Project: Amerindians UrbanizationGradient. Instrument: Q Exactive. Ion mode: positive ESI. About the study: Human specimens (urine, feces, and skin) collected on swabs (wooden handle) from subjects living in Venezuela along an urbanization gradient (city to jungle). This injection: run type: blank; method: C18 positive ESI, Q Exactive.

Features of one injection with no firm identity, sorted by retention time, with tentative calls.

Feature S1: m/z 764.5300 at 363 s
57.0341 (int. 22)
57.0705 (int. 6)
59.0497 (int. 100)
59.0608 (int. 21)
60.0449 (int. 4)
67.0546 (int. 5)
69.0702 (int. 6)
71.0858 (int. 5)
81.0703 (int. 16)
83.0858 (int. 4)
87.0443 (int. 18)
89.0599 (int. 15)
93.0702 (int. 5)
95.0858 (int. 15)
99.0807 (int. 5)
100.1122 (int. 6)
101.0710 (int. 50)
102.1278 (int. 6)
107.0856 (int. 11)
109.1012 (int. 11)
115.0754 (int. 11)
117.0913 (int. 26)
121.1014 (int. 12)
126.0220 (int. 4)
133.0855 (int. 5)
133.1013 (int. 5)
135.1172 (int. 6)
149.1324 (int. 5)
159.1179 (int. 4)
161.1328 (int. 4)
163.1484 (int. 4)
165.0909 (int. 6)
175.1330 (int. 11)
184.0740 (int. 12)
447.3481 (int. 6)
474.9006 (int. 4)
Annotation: Low-mass fragments fit 135.1172 C10H15+, 121.1014 C9H13+, 117.0913 C6H13O2+, 109.1012 C8H13+, 107.0856 C8H11+, 102.1278 C6H16N+, 101.0710 C4H9N2O+, 100.1122 C6H14N+, 95.0858 C7H11+, 93.0702 C7H9+, 89.0599 C4H9O2+, 87.0443 C4H7O2+, 81.0703 C6H9+, 69.0702 C5H9+, 59.0608 C2H7N2+, 59.0497 C3H7O+, 57.0705 C4H9+, 57.0341 C3H5O+.

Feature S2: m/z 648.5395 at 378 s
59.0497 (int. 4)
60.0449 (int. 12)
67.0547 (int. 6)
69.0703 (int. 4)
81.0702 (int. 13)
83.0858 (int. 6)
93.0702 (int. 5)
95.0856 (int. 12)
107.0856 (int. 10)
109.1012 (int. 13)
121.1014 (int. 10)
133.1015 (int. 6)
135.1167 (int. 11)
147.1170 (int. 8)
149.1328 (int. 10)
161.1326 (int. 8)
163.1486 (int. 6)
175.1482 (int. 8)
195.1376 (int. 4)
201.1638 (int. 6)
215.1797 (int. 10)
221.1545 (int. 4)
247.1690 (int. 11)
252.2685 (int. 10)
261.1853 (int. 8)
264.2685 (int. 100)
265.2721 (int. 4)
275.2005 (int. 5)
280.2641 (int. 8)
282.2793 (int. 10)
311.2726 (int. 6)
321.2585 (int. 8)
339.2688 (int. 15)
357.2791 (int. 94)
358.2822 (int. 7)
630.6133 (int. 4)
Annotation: Low-mass fragments fit 163.1486 C12H19+, 161.1326 C12H17+, 149.1328 C11H17+, 147.1170 C11H15+, 135.1167 C10H15+, 133.1015 C10H13+, 121.1014 C9H13+, 109.1012 C8H13+, 107.0856 C8H11+, 95.0856 C7H11+, 93.0702 C7H9+, 83.0858 C6H11+, 81.0702 C6H9+, 67.0547 C5H7+, 60.0449 C2H6NO+.

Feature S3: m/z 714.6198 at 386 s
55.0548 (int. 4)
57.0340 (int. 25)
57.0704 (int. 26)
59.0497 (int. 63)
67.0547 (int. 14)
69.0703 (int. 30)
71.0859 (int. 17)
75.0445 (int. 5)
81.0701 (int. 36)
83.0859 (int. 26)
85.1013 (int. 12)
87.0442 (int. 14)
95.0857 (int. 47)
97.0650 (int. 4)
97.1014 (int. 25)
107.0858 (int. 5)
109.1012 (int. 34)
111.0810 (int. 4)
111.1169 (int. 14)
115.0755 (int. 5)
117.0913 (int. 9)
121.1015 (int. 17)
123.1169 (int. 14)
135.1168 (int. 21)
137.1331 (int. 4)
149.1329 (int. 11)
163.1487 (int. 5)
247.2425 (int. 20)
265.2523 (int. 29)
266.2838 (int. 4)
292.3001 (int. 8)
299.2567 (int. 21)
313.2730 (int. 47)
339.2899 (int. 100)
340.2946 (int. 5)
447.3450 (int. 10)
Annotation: Tentatively CCCCCCCCC=CCCCCCCCC(=O)OCC(COC(=O)CCCCCCCCCCCCCCCCC)OCC(O)CO or a related isomer (C42H80O7, [M+NH4]+).
Fragment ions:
m/z 55.0548 C4H7+
m/z 57.0340 C3H5O+
m/z 57.0704 C4H9+
m/z 59.0497 C3H7O+
m/z 67.0547 C5H7+
m/z 69.0703 C5H9+
m/z 71.0859 C5H11+
m/z 75.0445 C3H7O2+
m/z 81.0701 C6H9+
m/z 83.0859 C6H11+
m/z 85.1013 C6H13+
m/z 87.0442 C4H7O2+
m/z 95.0857 C7H11+
m/z 97.0650 C6H9O+
m/z 97.1014 C7H13+
m/z 107.0858 C8H11+
m/z 109.1012 C8H13+
m/z 111.0810 C7H11O+
m/z 111.1169 C8H15+
m/z 115.0755 C6H11O2+
m/z 117.0913 C6H13O2+
m/z 121.1015 C9H13+
m/z 123.1169 C9H15+
m/z 135.1168 C10H15+
m/z 137.1331 C10H17+
m/z 149.1329 C11H17+
m/z 163.1487 C12H19+
m/z 247.2425 C18H31+
m/z 265.2523 C18H33O+
m/z 266.2838 C18H36N+
m/z 292.3001 C20H38N+
m/z 299.2567 C18H35O3+
m/z 313.2730 C19H37O3+
m/z 339.2899 C21H39O3+

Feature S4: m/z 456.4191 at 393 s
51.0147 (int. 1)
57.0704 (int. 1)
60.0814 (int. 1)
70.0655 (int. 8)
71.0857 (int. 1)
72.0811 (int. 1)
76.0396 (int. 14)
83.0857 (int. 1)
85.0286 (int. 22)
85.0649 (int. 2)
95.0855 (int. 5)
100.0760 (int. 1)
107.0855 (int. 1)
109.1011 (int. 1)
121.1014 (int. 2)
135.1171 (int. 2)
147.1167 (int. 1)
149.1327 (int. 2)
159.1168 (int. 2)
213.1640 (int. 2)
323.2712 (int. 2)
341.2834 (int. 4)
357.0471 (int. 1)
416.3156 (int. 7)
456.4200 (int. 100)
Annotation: Low-mass fragments fit 159.1168 C12H15+, 149.1327 C11H17+, 135.1171 C10H15+, 121.1014 C9H13+, 109.1011 C8H13+, 107.0855 C8H11+, 100.0760 C5H10NO+, 95.0855 C7H11+, 85.0286 C4H5O2+, 76.0396 C2H6NO2+, 72.0811 C4H10N+, 70.0655 C4H8N+, 60.0814 C3H10N+, 57.0704 C4H9+.

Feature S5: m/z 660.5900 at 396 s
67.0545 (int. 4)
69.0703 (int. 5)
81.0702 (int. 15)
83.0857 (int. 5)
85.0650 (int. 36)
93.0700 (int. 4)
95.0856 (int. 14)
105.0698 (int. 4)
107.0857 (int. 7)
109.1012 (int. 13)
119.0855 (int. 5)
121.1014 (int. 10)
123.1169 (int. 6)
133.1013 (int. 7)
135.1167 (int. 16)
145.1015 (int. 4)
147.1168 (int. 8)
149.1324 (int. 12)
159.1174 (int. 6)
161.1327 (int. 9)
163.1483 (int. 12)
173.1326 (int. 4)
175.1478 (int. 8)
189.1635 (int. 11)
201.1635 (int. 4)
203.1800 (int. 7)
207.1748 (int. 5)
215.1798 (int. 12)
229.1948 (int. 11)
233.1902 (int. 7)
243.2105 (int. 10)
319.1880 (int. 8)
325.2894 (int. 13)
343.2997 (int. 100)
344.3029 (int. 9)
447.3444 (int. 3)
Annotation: Tentative formulas, best first: C42H78NO4+ 0.68. The first would be C42H74O4 as [M+NH4]+. If C42H78NO4+: peaks explained: 343.2997 C24H39O+, 325.2894 C24H37+, 243.2105 C18H27+, 233.1902 C16H25O+, 229.1948 C17H25+, 215.1798 C16H23+, 207.1748 C14H23O+, 203.1800 C15H23+, 201.1635 C15H21+, 189.1635 C14H21+, 175.1478 C13H19+, 173.1326 C13H17+, 163.1483 C12H19+, 161.1327 C12H17+, 159.1174 C12H15+, 149.1324 C11H17+, 147.1168 C11H15+, 145.1015 C11H13+, 135.1167 C10H15+, 133.1013 C10H13+, 123.1169 C9H15+, 121.1014 C9H13+, 119.0855 C9H11+, 109.1012 C8H13+, 107.0857 C8H11+, 105.0698 C8H9+, 95.0856 C7H11+, 93.0700 C7H9+, 85.0650 C5H9O+, 83.0857 C6H11+, 81.0702 C6H9+, 69.0703 C5H9+.

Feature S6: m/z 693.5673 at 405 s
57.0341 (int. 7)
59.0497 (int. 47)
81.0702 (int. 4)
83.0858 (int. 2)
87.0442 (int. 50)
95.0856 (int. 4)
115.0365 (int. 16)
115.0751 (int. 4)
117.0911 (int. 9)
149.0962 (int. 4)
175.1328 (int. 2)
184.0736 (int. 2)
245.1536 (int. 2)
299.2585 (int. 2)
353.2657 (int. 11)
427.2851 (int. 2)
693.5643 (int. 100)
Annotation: Ion formula probably C40H78NaO7+.
Fragment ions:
m/z 57.0341 C3H5O+
m/z 59.0497 C3H7O+
m/z 81.0702 C6H9+
m/z 87.0442 C4H7O2+
m/z 95.0856 C7H11+
m/z 115.0365 C3H8NaO3+
m/z 115.0751 C6H11O2+
m/z 117.0911 C6H13O2+
m/z 149.0962 C10H13O+
m/z 175.1328 C9H19O3+
m/z 299.2585 C18H35O3+
m/z 353.2657 C19H38NaO4+
m/z 693.5643 precursor

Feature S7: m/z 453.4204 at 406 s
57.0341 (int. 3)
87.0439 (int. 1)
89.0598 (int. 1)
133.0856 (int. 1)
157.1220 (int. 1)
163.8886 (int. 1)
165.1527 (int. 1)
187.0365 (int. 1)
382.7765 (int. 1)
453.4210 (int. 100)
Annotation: Low-mass fragments fit 89.0598 C4H9O2+, 87.0439 C4H7O2+, 57.0341 C3H5O+.

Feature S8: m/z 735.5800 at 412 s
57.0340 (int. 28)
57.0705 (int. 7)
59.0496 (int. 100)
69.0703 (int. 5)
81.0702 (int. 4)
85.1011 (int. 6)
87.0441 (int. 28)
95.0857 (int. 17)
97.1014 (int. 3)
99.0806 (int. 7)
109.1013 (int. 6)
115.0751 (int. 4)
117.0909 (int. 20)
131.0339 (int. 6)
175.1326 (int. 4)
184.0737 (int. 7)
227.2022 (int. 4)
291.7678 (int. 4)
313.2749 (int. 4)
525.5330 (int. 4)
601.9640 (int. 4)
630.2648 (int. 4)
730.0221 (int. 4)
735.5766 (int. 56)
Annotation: Low-mass fragments fit 109.1013 C8H13+, 95.0857 C7H11+, 87.0441 C4H7O2+, 85.1011 C6H13+, 69.0703 C5H9+, 59.0496 C3H7O+, 57.0705 C4H9+, 57.0340 C3H5O+. Tentative formulas, best first: C44H79O8+ 0.18.

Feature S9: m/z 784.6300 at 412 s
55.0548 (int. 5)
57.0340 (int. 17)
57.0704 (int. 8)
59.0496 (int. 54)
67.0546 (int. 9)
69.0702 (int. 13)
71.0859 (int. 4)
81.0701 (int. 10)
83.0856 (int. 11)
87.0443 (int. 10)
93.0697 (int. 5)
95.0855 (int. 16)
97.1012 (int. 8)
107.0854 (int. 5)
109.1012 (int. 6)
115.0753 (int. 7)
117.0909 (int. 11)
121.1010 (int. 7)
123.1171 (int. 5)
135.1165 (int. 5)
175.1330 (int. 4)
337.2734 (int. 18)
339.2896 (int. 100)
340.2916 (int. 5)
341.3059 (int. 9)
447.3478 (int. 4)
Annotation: Low-mass fragments fit 135.1165 C10H15+, 121.1010 C9H13+, 109.1012 C8H13+, 97.1012 C7H13+, 95.0855 C7H11+, 87.0443 C4H7O2+, 83.0856 C6H11+, 81.0701 C6H9+, 69.0702 C5H9+, 67.0546 C5H7+, 59.0496 C3H7O+, 57.0704 C4H9+, 57.0340 C3H5O+.

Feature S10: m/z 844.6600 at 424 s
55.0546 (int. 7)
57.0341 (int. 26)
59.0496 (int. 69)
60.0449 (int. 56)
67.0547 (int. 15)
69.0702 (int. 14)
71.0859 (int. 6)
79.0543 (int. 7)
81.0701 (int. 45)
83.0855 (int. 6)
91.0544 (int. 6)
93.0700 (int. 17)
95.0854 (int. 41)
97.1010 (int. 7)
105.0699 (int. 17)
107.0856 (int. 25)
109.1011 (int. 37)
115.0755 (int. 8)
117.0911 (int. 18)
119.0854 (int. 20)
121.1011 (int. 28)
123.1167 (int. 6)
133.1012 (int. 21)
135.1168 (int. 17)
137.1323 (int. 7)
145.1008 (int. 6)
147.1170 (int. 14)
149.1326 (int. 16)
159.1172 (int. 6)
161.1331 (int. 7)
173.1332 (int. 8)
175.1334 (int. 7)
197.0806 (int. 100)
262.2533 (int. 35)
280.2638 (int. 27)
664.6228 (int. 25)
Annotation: Low-mass fragments fit 173.1332 C13H17+, 161.1331 C12H17+, 159.1172 C12H15+, 149.1326 C11H17+, 147.1170 C11H15+, 145.1008 C11H13+, 137.1323 C10H17+, 135.1168 C10H15+, 133.1012 C10H13+, 123.1167 C9H15+, 121.1011 C9H13+, 119.0854 C9H11+, 109.1011 C8H13+, 107.0856 C8H11+, 105.0699 C8H9+, 97.1010 C7H13+, 95.0854 C7H11+, 93.0700 C7H9+, 91.0544 C7H7+, 83.0855 C6H11+, 81.0701 C6H9+, 79.0543 C6H7+, 71.0859 C5H11+, 69.0702 C5H9+, 67.0547 C5H7+, 60.0449 C2H6NO+, 59.0496 C3H7O+, 57.0341 C3H5O+, 55.0546 C4H7+.

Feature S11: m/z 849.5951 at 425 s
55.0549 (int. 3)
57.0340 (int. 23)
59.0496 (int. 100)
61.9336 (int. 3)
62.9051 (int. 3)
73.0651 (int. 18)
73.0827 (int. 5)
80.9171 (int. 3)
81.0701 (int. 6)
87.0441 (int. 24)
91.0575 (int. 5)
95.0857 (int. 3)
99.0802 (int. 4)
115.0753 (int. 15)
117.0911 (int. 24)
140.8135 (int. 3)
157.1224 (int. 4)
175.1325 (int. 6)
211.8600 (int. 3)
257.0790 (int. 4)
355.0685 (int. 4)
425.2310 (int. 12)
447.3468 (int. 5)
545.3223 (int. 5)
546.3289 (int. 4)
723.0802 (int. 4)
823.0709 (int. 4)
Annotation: Low-mass fragments fit 87.0441 C4H7O2+, 81.0701 C6H9+, 73.0651 C4H9O+, 59.0496 C3H7O+, 57.0340 C3H5O+.

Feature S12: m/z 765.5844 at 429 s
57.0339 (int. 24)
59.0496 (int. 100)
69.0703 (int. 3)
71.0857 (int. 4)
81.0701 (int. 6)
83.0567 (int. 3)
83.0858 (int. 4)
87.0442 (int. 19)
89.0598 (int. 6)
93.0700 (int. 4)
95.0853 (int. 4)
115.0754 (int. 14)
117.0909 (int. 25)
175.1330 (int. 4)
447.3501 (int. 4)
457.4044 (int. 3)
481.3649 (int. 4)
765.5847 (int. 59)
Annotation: Low-mass fragments fit 89.0598 C4H9O2+, 87.0442 C4H7O2+, 81.0701 C6H9+, 59.0496 C3H7O+, 57.0339 C3H5O+.

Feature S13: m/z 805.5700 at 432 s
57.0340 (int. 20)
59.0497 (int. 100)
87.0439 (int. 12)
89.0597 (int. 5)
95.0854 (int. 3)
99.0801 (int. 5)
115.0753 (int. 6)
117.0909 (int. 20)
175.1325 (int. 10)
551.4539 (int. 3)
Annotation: Low-mass fragments fit 89.0597 C4H9O2+, 87.0439 C4H7O2+, 59.0497 C3H7O+, 57.0340 C3H5O+.

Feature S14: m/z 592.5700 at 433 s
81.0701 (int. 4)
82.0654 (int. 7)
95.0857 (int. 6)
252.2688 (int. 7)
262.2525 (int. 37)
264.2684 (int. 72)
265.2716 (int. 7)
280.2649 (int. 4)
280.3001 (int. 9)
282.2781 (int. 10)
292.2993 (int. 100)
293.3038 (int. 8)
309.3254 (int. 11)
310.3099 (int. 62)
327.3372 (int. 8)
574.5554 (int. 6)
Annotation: Low-mass fragments fit 95.0857 C7H11+, 82.0654 C5H8N+.

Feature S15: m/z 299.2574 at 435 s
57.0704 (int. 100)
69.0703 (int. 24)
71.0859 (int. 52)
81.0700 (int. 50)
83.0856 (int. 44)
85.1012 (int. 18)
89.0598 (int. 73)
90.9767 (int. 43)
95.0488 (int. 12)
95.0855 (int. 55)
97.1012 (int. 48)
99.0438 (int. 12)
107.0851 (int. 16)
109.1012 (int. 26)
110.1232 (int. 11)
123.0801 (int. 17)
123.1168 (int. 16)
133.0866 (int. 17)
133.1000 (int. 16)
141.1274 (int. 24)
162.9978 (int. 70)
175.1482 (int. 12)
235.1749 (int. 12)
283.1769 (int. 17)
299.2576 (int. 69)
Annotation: C18H35O3+; most likely C18H34O3 as [M+H]+. No structure assigned.
Fragment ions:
m/z 57.0704 C4H9+
m/z 69.0703 C5H9+
m/z 71.0859 C5H11+
m/z 81.0700 C6H9+
m/z 83.0856 C6H11+
m/z 85.1012 C6H13+
m/z 95.0488 C6H7O+
m/z 95.0855 C7H11+
m/z 97.1012 C7H13+
m/z 99.0438 C5H7O2+
m/z 107.0851 C8H11+
m/z 109.1012 C8H13+
m/z 123.0801 C8H11O+
m/z 123.1168 C9H15+
m/z 141.1274 C9H17O+
m/z 299.2576 precursor
Candidates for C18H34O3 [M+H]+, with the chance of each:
0.06 FA 18:1+1O, CCCCCCCCC1OC1CCCCCCCC(=O)O
0.04 10-Oxooctadecanoic acid, CCCCCCCCC(=O)CCCCCCCCC(=O)O
0.90 not listed
